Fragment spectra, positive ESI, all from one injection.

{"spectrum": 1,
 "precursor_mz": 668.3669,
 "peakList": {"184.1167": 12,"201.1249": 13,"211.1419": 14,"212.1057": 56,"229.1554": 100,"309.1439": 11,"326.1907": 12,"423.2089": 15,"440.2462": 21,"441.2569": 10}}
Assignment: Likely formula C30H49N7O10 ([M+H]+, ion C30H50N7O10+). A better scan would help confirm this. (p = 0.80). Retention time: 2.6 min.
Peaks:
  m/z 229.1554 C11H21N2O3+
  m/z 212.1057 C14H14NO+
  m/z 201.1249 C9H17N2O3+

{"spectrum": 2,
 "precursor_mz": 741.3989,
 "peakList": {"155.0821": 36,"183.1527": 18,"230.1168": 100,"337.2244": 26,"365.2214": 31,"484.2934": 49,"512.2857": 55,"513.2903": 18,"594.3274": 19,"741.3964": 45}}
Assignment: Tentatively CCC(C)C(NC(=O)C1CCCN1C(=O)CNC(=O)C1CCCN1C(=O)C(N)Cc1ccccc1)C(=O)N1CCCC1C(=O)NC(CC(N)=O)C(=O)O or a related isomer (C36H52N8O9, [M+H]+). A better scan would help confirm this. (p = 0.55). Retention time: 2.6 min.
Possible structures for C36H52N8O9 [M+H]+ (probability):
  CCC(C)C(NC(=O)C1CCCN1C(=O)CNC(=O)C1CCCN1C(=O)C(N)Cc1ccccc1)C(=O)N1CCCC1C(=O)NC(CC(N)=O)C(=O)O, p=55%
  something else, p=45%
Peaks:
  m/z 741.3964 C36H53N8O9+ (precursor)
  m/z 155.0821 C7H11N2O2+

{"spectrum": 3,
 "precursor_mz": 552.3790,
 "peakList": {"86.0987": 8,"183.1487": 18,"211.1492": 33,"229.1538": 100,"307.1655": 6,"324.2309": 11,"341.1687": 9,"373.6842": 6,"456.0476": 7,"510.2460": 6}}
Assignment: Tentative composition C28H50N5O6+. (p = 0.62). Retention time: 3.0 min.
Possible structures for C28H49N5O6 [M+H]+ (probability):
  CCC(C)C(N)C(=O)N1CCCC1C(=O)NC(C(=O)N1CCCC1C(=O)NC(C(=O)O)C(C)CC)C(C)CC (in silico), p=21%
  something else, p=79%
Peaks:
  m/z 341.1687 C16H25N2O6+
  m/z 324.2309 C17H30N3O3+
  m/z 307.1655 C16H23N2O4+
  m/z 229.1538 C11H21N2O3+
  m/z 211.1492 C16H19+
  m/z 183.1487 C10H19N2O+

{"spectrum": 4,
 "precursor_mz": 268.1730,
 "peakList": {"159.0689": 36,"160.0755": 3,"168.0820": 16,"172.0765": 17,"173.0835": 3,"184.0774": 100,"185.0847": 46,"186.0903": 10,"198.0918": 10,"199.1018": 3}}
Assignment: Likely formula C18H21NO ([M+H]+, ion C18H22NO+). Likely class: Quinolines and derivatives. (p = 0.86). Retention time: 4.3 min.
Possible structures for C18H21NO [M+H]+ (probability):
  CCC=CCCCC=Cc1cc(=O)c2ccccc2[nH]1 (in silico), p=13%
  something else, p=87%
Peaks:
  m/z 198.0918 C13H12NO+
  m/z 184.0774 C12H10NO+
  m/z 172.0765 C11H10NO+
  m/z 168.0820 C12H10N+

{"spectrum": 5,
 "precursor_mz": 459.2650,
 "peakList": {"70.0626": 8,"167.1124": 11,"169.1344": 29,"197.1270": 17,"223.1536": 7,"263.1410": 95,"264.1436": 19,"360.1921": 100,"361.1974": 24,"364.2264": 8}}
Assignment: Tentative composition C24H35N4O5+. A better scan would help confirm this. (p = 0.81). Retention time: 2.6 min.
Possible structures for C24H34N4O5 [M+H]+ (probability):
  CC(C)C(N)C(=O)N1CCCC1C(=O)N1CCCC1C(=O)NC(Cc1ccccc1)C(=O)O (in silico), p=8%
  CC(C)C(NC(=O)C1CCCN1)C(=O)N1CCCC1C(=O)NC(Cc1ccccc1)C(=O)O (in silico), p=3%
  something else, p=89%
Peaks:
  m/z 360.1921 C19H26N3O4+
  m/z 197.1270 C10H17N2O2+
  m/z 169.1344 C9H17N2O+
  m/z 167.1124 C4H15N4O3+

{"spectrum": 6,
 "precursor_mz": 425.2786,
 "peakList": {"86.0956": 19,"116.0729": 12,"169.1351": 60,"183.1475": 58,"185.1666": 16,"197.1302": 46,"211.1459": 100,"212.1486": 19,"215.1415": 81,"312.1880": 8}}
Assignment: Likely formula C21H36N4O5 ([M+H]+, ion C21H37N4O5+). A better scan would help confirm this. (p = 0.88). Retention time: 2.4 min.
Possible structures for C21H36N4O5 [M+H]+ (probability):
  CC(C)CC(N)C(=O)N1CCCC1C(=O)NC(C(=O)N1CCCC1C(=O)O)C(C)C (in silico), p=12%
  CCC(C)C(N)C(=O)N1CCCC1C(=O)NC(C(=O)N1CCCC1C(=O)O)C(C)C (in silico), p=4%
  something else, p=84%
Peaks:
  m/z 312.1880 C15H26N3O4+
  m/z 185.1666 C10H21N2O+
  m/z 183.1475 C10H19N2O+
  m/z 169.1351 C9H17N2O+
  m/z 86.0956 C5H12N+

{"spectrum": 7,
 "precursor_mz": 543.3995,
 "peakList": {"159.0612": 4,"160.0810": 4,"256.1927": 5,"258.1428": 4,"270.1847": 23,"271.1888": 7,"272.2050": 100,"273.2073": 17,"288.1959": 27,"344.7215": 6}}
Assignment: Tentative composition C36H51N2O2+. A better scan would help confirm this. Some main peaks are unassigned, so the spectrum may be mixed. Retention time: 4.5 min.

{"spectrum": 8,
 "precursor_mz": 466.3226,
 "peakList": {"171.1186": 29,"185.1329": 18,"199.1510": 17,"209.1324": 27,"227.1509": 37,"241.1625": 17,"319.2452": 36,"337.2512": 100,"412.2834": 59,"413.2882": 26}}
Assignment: Tentatively glycocholic acid, CC(CCC(=O)NCC(=O)O)C1CCC2C3C(O)CC4CC(O)CCC4(C)C3CC(O)C12C (C26H43NO6, [M+H]+). Likely class: Steroids and steroid derivatives. (p = 0.54). Retention time: 3.6 min.
Possible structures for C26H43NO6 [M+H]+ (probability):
  glycocholic acid, CC(CCC(=O)NCC(=O)O)C1CCC2C3C(O)CC4CC(O)CCC4(C)C3CC(O)C12C, p=54%
  CC(CCC(=O)NCC(=O)O)C1CCC2C3(O)CCC4CC(O)CCC4(C)C3CC(O)C12C, p=6%
  something else, p=40%
Peaks:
  m/z 412.2834 C26H38NO3+
  m/z 337.2512 C24H33O+
  m/z 209.1324 C16H17+
  m/z 185.1329 C14H17+
  m/z 171.1186 C13H15+

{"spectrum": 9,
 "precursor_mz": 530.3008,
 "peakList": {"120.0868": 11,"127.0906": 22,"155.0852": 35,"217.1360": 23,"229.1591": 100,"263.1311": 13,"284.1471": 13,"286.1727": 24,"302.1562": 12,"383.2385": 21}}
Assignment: Likely formula C27H39N5O6 ([M+H]+, ion C27H40N5O6+). A better scan would help confirm this. (p = 0.74). Retention time: 2.6 min.
Possible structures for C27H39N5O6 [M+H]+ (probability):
  CCC(C)C(NC(=O)C1CCCN1C(=O)CNC(=O)C1CCCN1C(=O)C(N)Cc1ccccc1)C(=O)O, p=26%
  CC(C)CC(NC(=O)C1CCCN1C(=O)CNC(=O)C1CCCN1C(=O)C(N)Cc1ccccc1)C(=O)O (in silico), p=6%
  CCC(C)C(NC(=O)C1CCCN1C(=O)C(Cc1ccccc1)NC(=O)C1CCCN1C(=O)CN)C(=O)O, p=3%
  something else, p=65%
Peaks:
  m/z 383.2385 C21H35O6+
  m/z 302.1562 C14H24NO6+
  m/z 284.1471 C14H22NO5+
  m/z 263.1311 C16H15N4+
  m/z 229.1591 C16H21O+
  m/z 217.1360 C13H17N2O+
  m/z 155.0852 C12H11+

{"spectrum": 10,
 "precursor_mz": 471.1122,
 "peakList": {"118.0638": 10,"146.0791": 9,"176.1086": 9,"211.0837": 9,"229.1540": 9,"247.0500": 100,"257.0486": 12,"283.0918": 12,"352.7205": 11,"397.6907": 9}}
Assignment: Tentative composition C26H16N4NaO4+. A better scan would help confirm this. (p = 0.81). Retention time: 3.3 min.

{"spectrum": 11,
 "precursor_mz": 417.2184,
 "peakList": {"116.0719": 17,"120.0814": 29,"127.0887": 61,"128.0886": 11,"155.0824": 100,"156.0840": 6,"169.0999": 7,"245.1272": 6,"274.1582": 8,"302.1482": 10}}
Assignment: Tentative composition C21H29N4O5+. A better scan would help confirm this. (p = 0.70). Retention time: 2.5 min.
Possible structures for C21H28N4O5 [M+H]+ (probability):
  NC(Cc1ccccc1)C(=O)N1CCCC1C(=O)NCC(=O)N1CCCC1C(=O)O, p=20%
  NCC(=O)N1CCCC1C(=O)NC(Cc1ccccc1)C(=O)N1CCCC1C(=O)O (in silico), p=4%
  something else, p=76%
Peaks:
  m/z 302.1482 C16H20N3O3+
  m/z 169.0999 C13H13+
  m/z 155.0824 C7H11N2O2+
  m/z 120.0814 C8H10N+
  m/z 116.0719 C5H10NO2+

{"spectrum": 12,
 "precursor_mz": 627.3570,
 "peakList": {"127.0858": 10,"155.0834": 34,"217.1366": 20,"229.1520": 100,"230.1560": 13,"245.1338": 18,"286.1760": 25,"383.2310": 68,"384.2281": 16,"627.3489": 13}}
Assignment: Tentatively Isoleucine, L-prolyl-phenylalanyl-prolylglycyl-prolyl-, CCC(C)C(NC(=O)C1CCCN1C(=O)CNC(=O)C1CCCN1C(=O)C(Cc1ccccc1)NC(=O)C1CCCN1)C(=O)O or a related isomer (C32H46N6O7, [M+H]+). Likely class: Polypeptides. (p = 0.68). Retention time: 2.9 min.
Possible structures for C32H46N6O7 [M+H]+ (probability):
  Isoleucine, L-prolyl-phenylalanyl-prolylglycyl-prolyl-, CCC(C)C(NC(=O)C1CCCN1C(=O)CNC(=O)C1CCCN1C(=O)C(Cc1ccccc1)NC(=O)C1CCCN1)C(=O)O, p=68%
  CC(C)CC(NC(=O)C1CCCN1C(=O)CNC(=O)C1CCCN1C(=O)C(Cc1ccccc1)NC(=O)C1CCCN1)C(=O)O (in silico), p=3%
  something else, p=29%
Peaks:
  m/z 627.3489 C32H47N6O7+ (precursor)
  m/z 286.1760 C13H24N3O4+
  m/z 229.1520 C11H21N2O3+
  m/z 155.0834 C7H11N2O2+
  m/z 127.0858 C6H11N2O+

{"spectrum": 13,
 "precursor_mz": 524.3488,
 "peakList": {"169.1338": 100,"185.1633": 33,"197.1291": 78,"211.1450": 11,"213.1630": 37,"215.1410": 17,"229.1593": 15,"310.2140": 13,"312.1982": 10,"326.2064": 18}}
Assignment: Tentatively CC(C)CC(NC(=O)C(N)C(C)C)C(=O)N1CCCC1C(=O)NC(C(=O)N1CCCC1C(=O)O)C(C)C or a related isomer (C26H45N5O6, [M+H]+). A better scan would help confirm this. (p = 0.50). Retention time: 2.6 min.
Possible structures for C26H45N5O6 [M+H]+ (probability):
  CC(C)CC(NC(=O)C(N)C(C)C)C(=O)N1CCCC1C(=O)NC(C(=O)N1CCCC1C(=O)O)C(C)C, p=50%
  CCC(C)C(NC(=O)C(N)C(C)C)C(=O)N1CCCC1C(=O)NC(C(=O)N1CCCC1C(=O)O)C(C)C (in silico), p=3%
  something else, p=47%
Peaks:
  m/z 310.2140 C16H28N3O3+
  m/z 229.1593 C16H21O+
  m/z 213.1630 C16H21+
  m/z 211.1450 C11H19N2O2+
  m/z 197.1291 C10H17N2O2+
  m/z 169.1338 C9H17N2O+

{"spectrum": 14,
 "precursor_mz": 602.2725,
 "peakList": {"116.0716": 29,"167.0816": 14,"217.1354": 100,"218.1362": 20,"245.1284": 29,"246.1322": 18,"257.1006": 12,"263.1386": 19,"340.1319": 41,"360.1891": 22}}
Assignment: Tentative composition C29H40N5O7S+. A better scan would help confirm this. (p = 0.71). Retention time: 3.0 min.
Possible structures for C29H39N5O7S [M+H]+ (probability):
  CSCCC(NC(=O)C1CCC(=O)N1)C(=O)N1CCCC1C(=O)NC(Cc1ccccc1)C(=O)N1CCCC1C(=O)O (in silico), p=14%
  something else, p=86%
Peaks:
  m/z 263.1386 C14H19N2O3+
  m/z 245.1284 C14H17N2O2+
  m/z 167.0816 C8H11N2O2+
  m/z 116.0716 C5H10NO2+

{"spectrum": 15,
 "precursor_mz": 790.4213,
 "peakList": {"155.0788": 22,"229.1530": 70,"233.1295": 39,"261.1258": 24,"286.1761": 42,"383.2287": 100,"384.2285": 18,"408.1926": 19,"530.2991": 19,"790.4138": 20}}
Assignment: Tentative composition C41H56N7O9+. A better scan would help confirm this. (p = 0.62). Retention time: 2.9 min.
Possible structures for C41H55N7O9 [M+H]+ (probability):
  CCC(C)C(NC(=O)C1CCCN1C(=O)CNC(=O)C1CCCN1C(=O)C(Cc1ccccc1)NC(=O)C1CCCN1C(=O)C(N)Cc1ccc(O)cc1)C(=O)O, p=26%
  CCC(C)C(NC(=O)C1CCCN1C(=O)C(Cc1ccccc1)NC(=O)C1CCCN1C(=O)CNC(=O)C1CCCN1C(=O)C(N)Cc1ccc(O)cc1)C(=O)O, p=6%
  something else, p=68%
Peaks:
  m/z 790.4138 C41H56N7O9+ (precursor)
  m/z 233.1295 C13H17N2O2+
  m/z 229.1530 C11H21N2O3+

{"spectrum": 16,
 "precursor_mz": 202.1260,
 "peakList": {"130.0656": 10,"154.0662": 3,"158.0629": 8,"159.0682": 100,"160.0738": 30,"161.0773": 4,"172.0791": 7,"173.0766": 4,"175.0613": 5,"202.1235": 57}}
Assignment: [M+H]+ of C13H15NO, probably 2-butyl-1H-quinolin-4-one, CCCCc1cc(=O)c2ccccc2[nH]1. Likely class: Quinolines and derivatives. (p = 0.75). Retention time: 2.8 min.
Possible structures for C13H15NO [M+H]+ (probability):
  2-butyl-1H-quinolin-4-one, CCCCc1cc(=O)c2ccccc2[nH]1, p=75%
  2-(2-methylpropyl)-1H-quinolin-4-one, CC(C)Cc1cc(=O)c2ccccc2[nH]1, p=3%
  something else, p=22%
Peaks:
  m/z 202.1235 C13H16NO+ (precursor)
  m/z 130.0656 C9H8N+

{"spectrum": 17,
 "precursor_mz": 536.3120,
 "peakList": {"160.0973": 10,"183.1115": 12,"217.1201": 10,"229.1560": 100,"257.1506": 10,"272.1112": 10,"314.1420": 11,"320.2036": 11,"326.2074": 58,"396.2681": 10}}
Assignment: Likely formula C26H41N5O7 ([M+H]+, ion C26H42N5O7+). A better scan would help confirm this. (p = 0.81). Retention time: 3.0 min.
Possible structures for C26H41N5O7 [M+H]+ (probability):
  CCC(C)C(NC(=O)C1CCCN1C(=O)C1CCCN1C(=O)C(NC(=O)C1CCC(=O)N1)C(C)C)C(=O)O (in silico), p=7%
  CC(C)CC(NC(=O)C1CCCN1C(=O)C1CCCN1C(=O)C(NC(=O)C1CCC(=O)N1)C(C)C)C(=O)O (in silico), p=5%
  something else, p=88%
Peaks:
  m/z 326.2074 C16H28N3O4+
  m/z 320.2036 C15H30NO6+
  m/z 314.1420 C18H20NO4+
  m/z 160.0973 C7H14NO3+

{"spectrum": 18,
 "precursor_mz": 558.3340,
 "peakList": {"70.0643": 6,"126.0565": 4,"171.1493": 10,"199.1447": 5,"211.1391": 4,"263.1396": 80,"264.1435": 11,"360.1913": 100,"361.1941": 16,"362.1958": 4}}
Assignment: [M+H]+ of C29H43N5O6; probably CC(C)C(N)C(=O)NC(C(=O)N1CCCC1C(=O)N1CCCC1C(=O)NC(Cc1ccccc1)C(=O)O)C(C)C or a near isomer. Likely class: Polypeptides. (p = 0.78). Retention time: 2.7 min.
Possible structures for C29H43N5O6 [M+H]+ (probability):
  CC(C)C(N)C(=O)NC(C(=O)N1CCCC1C(=O)N1CCCC1C(=O)NC(Cc1ccccc1)C(=O)O)C(C)C, p=78%
  something else, p=22%
Peaks:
  m/z 263.1396 C14H19N2O3+
  m/z 199.1447 C10H19N2O2+
  m/z 171.1493 C9H19N2O+
  m/z 70.0643 C4H8N+

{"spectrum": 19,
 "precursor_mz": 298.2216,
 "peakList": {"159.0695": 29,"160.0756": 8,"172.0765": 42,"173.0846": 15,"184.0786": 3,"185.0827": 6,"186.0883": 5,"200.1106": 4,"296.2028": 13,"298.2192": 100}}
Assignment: Tentatively CCCCCCCCC=CCc1cc(=O)c2ccccc2[nH]1 or a related isomer (C20H27NO, [M+H]+). Likely class: Quinolines and derivatives. (p = 0.50). Retention time: 4.5 min.
Possible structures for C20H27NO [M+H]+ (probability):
  CCCCCCCCC=CCc1cc(=O)c2ccccc2[nH]1, p=50%
  2-[(E)-dec-1-enyl]-1-methylquinolin-4-one, CCCCCCCCC=Cc1cc(=O)c2ccccc2n1C, p=6%
  2-octyl-1-prop-1-enylquinolin-4-one, CC=Cn1c(CCCCCCCC)cc(=O)c2ccccc21, p=4%
  something else, p=40%
Peaks:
  m/z 298.2192 C20H28NO+ (precursor)
  m/z 172.0765 C11H10NO+

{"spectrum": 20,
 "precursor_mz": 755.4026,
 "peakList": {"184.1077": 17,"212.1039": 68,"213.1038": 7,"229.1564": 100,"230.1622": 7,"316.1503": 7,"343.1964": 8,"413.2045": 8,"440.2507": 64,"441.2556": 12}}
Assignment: Likely formula C33H54N8O12 ([M+H]+, ion C33H55N8O12+). (p = 0.88). Retention time: 2.6 min.
Peaks:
  m/z 212.1039 C9H14N3O3+
  m/z 184.1077 C8H14N3O2+

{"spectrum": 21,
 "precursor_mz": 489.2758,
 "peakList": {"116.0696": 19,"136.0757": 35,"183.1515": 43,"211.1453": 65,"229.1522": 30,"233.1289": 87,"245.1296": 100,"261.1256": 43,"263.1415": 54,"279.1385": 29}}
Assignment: Tentatively CC(C)CC(N)C(=O)N1CCCC1C(=O)NC(Cc1ccc(O)cc1)C(=O)N1CCCC1C(=O)O or a related isomer (C25H36N4O6, [M+H]+). Likely class: Polypeptides. (p = 0.52). Retention time: 2.5 min.
Possible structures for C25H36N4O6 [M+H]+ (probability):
  CC(C)CC(N)C(=O)N1CCCC1C(=O)NC(Cc1ccc(O)cc1)C(=O)N1CCCC1C(=O)O, p=18%
  CCC(C)C(N)C(=O)N1CCCC1C(=O)NC(Cc1ccc(O)cc1)C(=O)N1CCCC1C(=O)O (in silico), p=4%
  something else, p=78%
Peaks:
  m/z 279.1385 C19H19O2+
  m/z 233.1289 C13H17N2O2+
  m/z 229.1522 C11H21N2O3+
  m/z 211.1453 C11H19N2O2+
  m/z 136.0757 C8H10NO+
  m/z 116.0696 C5H10NO2+

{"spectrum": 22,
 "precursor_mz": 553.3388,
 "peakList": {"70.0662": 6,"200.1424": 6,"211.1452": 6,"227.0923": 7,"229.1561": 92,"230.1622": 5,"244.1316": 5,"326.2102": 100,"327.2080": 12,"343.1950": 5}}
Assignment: Tentatively CCC(C)C(NC(=O)C(N)CC(N)=O)C(=O)N1CCCC1C(=O)N1CCCC1C(=O)NC(CC(C)C)C(=O)O or a related isomer (C26H44N6O7, [M+H]+). Likely class: Polypeptides. A better scan would help confirm this. (p = 0.51). Retention time: 2.6 min.
Possible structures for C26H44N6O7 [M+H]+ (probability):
  CCC(C)C(NC(=O)C(N)CC(N)=O)C(=O)N1CCCC1C(=O)N1CCCC1C(=O)NC(CC(C)C)C(=O)O, p=28%
  CCC(C)C(NC(=O)C1CCCN1C(=O)C1CCCN1C(=O)C(NC(=O)C(N)CC(N)=O)C(C)CC)C(=O)O (in silico), p=8%
  something else, p=64%
Peaks:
  m/z 211.1452 C11H19N2O2+
  m/z 200.1424 C14H18N+
  m/z 70.0662 C4H8N+

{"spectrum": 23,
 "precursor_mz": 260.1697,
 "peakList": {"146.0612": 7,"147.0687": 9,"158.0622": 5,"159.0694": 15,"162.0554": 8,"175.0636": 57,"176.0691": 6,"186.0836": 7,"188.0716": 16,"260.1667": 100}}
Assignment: Likely calcium adduct ion: CaC15H26N+. A better scan would help confirm this. (p = 0.71). Retention time: 3.4 min.

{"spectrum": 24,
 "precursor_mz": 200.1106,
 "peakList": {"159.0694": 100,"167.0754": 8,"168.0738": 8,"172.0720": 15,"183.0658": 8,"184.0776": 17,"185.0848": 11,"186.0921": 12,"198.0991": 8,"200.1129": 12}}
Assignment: Likely formula C13H13NO ([M+H]+, ion C13H14NO+). (p = 0.82). Retention time: 2.8 min.
Peaks:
  m/z 186.0921 C12H12NO+
  m/z 184.0776 C12H10NO+

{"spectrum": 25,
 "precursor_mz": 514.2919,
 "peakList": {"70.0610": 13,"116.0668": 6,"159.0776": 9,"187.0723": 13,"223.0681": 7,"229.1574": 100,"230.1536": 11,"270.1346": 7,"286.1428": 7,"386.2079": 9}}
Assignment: Likely formula C23H39N5O8 ([M+H]+, ion C23H40N5O8+). A better scan would help confirm this. (p = 0.87). Retention time: 2.4 min.
Peaks:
  m/z 286.1428 C12H20N3O5+
  m/z 230.1536 C15H20NO+
  m/z 229.1574 C16H21O+
  m/z 223.0681 C5H11N4O6+
  m/z 187.0723 C7H11N2O4+
  m/z 159.0776 C6H11N2O3+

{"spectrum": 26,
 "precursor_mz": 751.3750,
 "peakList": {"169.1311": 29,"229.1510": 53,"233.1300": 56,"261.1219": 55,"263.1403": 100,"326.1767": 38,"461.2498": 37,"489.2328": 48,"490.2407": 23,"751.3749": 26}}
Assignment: Tentatively CC(C)C(NC(=O)C1CCCN1C(=O)C(N)Cc1ccc(O)cc1)C(=O)NC(CCC(=O)O)C(=O)N1CCCC1C(=O)NC(Cc1ccccc1)C(=O)O or a related isomer (C38H50N6O10, [M+H]+). Likely class: Carboxylic acids and derivatives. A better scan would help confirm this. (p = 0.65). Retention time: 2.8 min.
Possible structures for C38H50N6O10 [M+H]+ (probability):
  CC(C)C(NC(=O)C1CCCN1C(=O)C(N)Cc1ccc(O)cc1)C(=O)NC(CCC(=O)O)C(=O)N1CCCC1C(=O)NC(Cc1ccccc1)C(=O)O, p=65%
  something else, p=35%
Peaks:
  m/z 326.1767 C20H24NO3+

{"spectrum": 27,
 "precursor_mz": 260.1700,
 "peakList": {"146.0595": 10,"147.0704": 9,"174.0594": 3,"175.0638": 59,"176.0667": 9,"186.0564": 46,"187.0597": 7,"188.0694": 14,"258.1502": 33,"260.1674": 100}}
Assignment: Likely calcium adduct ion: CaC15H26N+. A better scan would help confirm this. (p = 0.69). Retention time: 4.3 min.

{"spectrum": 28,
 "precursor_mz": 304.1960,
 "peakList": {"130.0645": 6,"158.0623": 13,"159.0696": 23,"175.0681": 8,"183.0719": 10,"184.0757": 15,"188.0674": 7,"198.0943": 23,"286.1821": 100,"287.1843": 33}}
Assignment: Tentative composition C18H26NO3+. (p = 0.61). Retention time: 3.9 min.
Peaks:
  m/z 286.1821 C18H24NO2+
  m/z 130.0645 C9H8N+

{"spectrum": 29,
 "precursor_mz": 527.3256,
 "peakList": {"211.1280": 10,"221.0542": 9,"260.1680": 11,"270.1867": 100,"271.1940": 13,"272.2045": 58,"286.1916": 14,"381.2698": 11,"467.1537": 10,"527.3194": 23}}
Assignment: Tentative composition C26H48NaO9+. A better scan would help confirm this. Some main peaks are unassigned, so the spectrum may be mixed. Retention time: 4.3 min.

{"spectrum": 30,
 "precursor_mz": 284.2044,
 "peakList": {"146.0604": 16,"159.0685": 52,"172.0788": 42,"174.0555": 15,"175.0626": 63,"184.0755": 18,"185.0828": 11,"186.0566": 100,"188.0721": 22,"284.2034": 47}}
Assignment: Tentative composition C19H26NO+. A better scan would help confirm this. Some main peaks are unassigned, so the spectrum may be mixed. Retention time: 4.5 min.

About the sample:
Organism or sample type: Pseudomonas aeruginosa
MS platform: microTOF LC
Study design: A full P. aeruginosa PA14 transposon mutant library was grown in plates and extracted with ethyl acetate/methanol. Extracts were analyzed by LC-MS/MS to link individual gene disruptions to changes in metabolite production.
Extract: ethyl acetate/methanol
Genotype: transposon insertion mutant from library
Strain: PA14
Study: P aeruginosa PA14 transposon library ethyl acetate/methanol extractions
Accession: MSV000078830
